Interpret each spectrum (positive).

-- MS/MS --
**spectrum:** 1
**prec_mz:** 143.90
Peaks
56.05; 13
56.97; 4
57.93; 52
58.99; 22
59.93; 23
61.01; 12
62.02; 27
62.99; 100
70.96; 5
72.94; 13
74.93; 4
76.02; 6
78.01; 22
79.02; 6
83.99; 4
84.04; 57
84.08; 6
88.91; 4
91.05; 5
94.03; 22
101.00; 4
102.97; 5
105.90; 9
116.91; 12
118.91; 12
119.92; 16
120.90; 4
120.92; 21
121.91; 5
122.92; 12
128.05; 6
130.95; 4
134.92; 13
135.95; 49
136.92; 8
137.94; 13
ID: Reads as inorganic or metal-containing ion. Estimated probability 0.80. Elutes at 336 s.

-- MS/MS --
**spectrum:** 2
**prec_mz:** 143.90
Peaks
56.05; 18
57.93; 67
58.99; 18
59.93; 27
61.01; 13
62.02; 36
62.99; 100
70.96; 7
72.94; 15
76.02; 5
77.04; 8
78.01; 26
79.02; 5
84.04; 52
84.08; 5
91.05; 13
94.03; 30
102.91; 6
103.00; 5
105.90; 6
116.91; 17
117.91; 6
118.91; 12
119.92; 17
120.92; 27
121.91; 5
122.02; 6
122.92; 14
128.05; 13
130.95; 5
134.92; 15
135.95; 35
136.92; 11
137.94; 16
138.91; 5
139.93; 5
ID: Reads as inorganic or metal-containing ion. Estimated probability 0.80. Elutes at 333 s.

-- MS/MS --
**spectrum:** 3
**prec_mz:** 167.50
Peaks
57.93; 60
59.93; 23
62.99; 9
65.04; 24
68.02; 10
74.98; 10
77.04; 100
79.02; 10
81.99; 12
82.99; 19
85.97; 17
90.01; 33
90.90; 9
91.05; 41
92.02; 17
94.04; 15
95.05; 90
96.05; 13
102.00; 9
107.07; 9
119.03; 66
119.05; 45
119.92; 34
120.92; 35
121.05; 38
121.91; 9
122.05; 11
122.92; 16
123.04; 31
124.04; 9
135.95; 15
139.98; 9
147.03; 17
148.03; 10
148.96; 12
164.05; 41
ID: Reads as inorganic or metal-containing ion. This scan alone may not settle the call. Estimated probability 0.78. Elutes at 332 s.

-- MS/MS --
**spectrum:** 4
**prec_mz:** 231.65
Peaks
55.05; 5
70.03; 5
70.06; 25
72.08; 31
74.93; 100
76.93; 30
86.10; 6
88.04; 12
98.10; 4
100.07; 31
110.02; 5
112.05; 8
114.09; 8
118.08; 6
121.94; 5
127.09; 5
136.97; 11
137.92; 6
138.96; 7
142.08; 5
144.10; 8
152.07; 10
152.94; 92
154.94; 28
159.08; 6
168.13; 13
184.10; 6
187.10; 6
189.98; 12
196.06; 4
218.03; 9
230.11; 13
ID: Reads as inorganic or metal-containing ion. Estimated probability 0.80. Elutes at 332 s.

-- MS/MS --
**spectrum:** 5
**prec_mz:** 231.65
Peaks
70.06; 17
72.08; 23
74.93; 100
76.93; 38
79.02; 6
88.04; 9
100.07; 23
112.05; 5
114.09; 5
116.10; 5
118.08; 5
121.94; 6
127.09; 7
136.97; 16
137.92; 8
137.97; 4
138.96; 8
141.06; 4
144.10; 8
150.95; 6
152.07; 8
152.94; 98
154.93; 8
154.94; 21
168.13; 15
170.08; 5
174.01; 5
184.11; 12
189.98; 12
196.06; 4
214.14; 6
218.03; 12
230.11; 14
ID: Reads as inorganic or metal-containing ion. Estimated probability 0.80. Elutes at 334 s.

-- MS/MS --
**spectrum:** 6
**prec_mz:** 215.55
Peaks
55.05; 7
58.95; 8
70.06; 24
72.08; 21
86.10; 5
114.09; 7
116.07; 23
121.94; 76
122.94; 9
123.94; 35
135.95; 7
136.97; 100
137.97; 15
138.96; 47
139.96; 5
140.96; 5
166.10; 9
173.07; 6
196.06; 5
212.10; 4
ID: Reads as inorganic or metal-containing ion. Estimated probability 0.80. Elutes at 334 s.

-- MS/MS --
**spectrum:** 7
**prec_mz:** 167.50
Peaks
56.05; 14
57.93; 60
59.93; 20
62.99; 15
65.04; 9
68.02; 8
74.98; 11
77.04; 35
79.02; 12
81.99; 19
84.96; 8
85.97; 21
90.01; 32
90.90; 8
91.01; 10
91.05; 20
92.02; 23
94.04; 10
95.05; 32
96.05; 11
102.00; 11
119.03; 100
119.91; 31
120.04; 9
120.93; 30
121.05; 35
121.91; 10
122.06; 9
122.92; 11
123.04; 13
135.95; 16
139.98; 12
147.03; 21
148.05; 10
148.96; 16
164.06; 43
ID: Reads as inorganic or metal-containing ion. This scan alone may not settle the call. Estimated probability 0.78. Elutes at 333 s.

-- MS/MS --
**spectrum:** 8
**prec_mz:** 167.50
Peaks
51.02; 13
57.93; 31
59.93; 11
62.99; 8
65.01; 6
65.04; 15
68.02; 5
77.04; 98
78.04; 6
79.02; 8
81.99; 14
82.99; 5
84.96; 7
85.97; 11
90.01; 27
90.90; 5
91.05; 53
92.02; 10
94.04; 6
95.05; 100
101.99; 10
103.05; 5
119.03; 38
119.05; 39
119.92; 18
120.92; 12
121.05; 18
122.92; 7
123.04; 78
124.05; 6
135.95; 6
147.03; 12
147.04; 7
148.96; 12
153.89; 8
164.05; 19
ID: Reads as inorganic or metal-containing ion. This scan alone may not settle the call. Estimated probability 0.78. Elutes at 331 s.

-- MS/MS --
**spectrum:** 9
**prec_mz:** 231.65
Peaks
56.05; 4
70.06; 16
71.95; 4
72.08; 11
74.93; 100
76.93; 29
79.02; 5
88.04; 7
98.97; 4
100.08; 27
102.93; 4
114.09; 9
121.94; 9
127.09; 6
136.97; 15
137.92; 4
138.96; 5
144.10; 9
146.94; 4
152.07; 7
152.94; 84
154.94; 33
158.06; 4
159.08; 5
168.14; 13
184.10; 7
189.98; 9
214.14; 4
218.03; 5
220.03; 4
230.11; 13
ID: Reads as inorganic or metal-containing ion. Estimated probability 0.80. Elutes at 335 s.

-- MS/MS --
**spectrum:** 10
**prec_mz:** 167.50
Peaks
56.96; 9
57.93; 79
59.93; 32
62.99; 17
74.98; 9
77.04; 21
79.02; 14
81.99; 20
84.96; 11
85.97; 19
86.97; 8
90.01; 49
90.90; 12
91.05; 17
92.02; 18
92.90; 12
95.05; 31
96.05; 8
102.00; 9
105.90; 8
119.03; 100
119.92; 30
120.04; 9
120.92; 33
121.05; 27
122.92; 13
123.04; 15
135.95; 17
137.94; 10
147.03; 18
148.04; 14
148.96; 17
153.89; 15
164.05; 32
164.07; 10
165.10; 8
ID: Reads as inorganic or metal-containing ion. This scan alone may not settle the call. Estimated probability 0.78. Elutes at 335 s.

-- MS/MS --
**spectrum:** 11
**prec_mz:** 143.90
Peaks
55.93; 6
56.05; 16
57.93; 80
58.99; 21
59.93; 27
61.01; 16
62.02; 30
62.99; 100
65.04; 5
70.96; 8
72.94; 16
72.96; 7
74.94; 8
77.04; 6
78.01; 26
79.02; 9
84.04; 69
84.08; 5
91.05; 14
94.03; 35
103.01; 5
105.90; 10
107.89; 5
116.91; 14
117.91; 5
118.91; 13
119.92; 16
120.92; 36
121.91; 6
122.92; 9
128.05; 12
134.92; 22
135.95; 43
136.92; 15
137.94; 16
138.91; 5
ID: Reads as inorganic or metal-containing ion. Estimated probability 0.80. Elutes at 332 s.

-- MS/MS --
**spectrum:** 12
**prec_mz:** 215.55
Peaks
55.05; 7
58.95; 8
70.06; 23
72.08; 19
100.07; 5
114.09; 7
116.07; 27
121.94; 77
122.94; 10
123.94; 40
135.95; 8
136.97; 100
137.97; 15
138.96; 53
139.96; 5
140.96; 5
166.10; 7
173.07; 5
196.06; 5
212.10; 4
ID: Reads as inorganic or metal-containing ion. Estimated probability 0.80. Elutes at 335 s.

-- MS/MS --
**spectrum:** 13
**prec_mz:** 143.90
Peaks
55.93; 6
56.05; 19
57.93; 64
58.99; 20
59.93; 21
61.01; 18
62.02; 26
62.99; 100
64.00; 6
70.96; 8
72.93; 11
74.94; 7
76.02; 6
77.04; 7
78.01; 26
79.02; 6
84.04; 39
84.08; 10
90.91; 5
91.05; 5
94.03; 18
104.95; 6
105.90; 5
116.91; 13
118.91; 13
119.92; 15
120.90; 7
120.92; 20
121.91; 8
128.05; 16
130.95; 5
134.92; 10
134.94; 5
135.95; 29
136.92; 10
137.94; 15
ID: Reads as inorganic or metal-containing ion. Estimated probability 0.80. Elutes at 334 s.

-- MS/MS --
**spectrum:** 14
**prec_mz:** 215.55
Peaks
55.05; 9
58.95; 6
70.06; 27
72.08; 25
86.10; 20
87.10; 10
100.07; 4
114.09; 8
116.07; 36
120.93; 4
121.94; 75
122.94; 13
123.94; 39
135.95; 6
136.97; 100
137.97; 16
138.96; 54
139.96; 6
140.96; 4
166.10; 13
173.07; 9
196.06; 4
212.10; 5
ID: Reads as inorganic or metal-containing ion. Estimated probability 0.80. Elutes at 331 s.

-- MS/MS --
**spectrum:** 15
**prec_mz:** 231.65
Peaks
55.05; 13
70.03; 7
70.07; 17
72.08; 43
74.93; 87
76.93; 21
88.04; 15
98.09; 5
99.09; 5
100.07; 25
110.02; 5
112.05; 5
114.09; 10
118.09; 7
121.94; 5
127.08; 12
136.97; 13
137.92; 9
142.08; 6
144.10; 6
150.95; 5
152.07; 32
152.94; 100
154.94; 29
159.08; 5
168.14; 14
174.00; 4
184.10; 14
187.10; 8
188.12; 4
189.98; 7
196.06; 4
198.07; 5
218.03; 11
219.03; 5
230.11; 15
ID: Reads as inorganic or metal-containing ion. Estimated probability 0.80. Elutes at 331 s.

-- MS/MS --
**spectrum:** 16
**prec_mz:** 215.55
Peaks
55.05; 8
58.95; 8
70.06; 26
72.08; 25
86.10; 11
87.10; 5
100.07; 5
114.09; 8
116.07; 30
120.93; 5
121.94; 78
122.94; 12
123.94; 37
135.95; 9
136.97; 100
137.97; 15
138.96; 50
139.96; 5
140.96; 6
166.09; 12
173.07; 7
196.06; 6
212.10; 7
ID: Reads as inorganic or metal-containing ion. Estimated probability 0.80. Elutes at 332 s.

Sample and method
Species: Brachypodium distachyon
MS platform: TripleTOF 6600
Preparation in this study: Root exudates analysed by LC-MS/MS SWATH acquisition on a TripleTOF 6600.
Method: LC-MS/MS SWATH, TripleTOF 6600
Material: root exudate
Title: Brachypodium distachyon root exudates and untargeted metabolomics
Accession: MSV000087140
